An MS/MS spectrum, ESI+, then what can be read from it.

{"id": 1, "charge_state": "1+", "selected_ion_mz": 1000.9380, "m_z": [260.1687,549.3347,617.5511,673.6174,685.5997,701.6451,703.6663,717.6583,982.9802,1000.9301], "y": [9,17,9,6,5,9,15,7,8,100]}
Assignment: Tentative composition C64H122NO6+. Retention 8.4 min.

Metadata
Acquired on: 6560 Q-TOF LC/MS
Study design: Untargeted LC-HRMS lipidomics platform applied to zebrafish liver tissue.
Sample metadata: run type: pooled QC
Study: Lipidomics of zebrafish liver tissues
